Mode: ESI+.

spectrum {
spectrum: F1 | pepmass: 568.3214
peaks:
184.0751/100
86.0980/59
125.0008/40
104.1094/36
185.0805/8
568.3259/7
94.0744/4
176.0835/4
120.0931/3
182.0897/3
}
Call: A weak lead: PC 18:1;O2, C26H50NO10P, [M+H]+. Estimated probability 0.85. It comes off at 2.7 min.
Peak assignments: 86.0980 C5H12N+ | 125.0008 C2H6O4P+

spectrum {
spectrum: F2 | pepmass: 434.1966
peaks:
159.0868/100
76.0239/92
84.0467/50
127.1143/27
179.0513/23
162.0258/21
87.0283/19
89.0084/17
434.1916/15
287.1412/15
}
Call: The ion is C18H32N3O7S+. This scan alone may not settle the call. Some main peaks are unassigned, so the spectrum may be mixed. It comes off at 2.5 min.

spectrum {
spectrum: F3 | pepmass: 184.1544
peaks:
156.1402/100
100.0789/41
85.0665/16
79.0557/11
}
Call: Reads as inorganic or metal-containing ion. This scan alone may not settle the call. Estimated probability 0.75. It comes off at 2.7 min.

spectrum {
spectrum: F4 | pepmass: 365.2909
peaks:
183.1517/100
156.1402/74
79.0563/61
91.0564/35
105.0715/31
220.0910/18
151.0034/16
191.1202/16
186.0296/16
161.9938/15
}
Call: The ion is C20H37N4O2+. This scan alone may not settle the call. Some main peaks are unassigned, so the spectrum may be mixed. It comes off at 2.7 min.

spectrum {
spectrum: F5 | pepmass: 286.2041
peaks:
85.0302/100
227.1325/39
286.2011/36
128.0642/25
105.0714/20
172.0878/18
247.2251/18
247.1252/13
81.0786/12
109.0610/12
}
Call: The ion is C15H28NO4+. This scan alone may not settle the call. Some main peaks are unassigned, so the spectrum may be mixed. It comes off at 2.6 min.

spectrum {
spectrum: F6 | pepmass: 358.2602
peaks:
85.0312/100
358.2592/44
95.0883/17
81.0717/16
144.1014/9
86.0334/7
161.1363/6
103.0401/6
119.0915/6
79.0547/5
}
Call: Ion formula probably C19H36NO5+. This scan alone may not settle the call. Some main peaks are unassigned, so the spectrum may be mixed. It comes off at 2.8 min.

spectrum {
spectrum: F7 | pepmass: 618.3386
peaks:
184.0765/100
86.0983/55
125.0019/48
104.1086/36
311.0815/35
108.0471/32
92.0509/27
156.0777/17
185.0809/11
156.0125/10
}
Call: A weak lead: PC 22:4;O2, C30H52NO10P, [M+H]+. Estimated probability 0.63. It comes off at 2.7 min.
Peak assignments: 92.0509 C6H6N+ | 104.1086 C5H14NO+ | 156.0777 C4H15NO3P+ | 184.0765 C12H10NO+ | 311.0815 C18H16O3P+

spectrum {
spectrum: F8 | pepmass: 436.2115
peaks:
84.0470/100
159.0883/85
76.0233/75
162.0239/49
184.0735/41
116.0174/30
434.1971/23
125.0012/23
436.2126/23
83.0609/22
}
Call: Fragments with one fitting formula: 83.0609 C4H7N2+. No formula scored well. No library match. It comes off at 2.5 min.

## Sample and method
Sample origin: Mus musculus
Mass spectrometer: maXis
Preparation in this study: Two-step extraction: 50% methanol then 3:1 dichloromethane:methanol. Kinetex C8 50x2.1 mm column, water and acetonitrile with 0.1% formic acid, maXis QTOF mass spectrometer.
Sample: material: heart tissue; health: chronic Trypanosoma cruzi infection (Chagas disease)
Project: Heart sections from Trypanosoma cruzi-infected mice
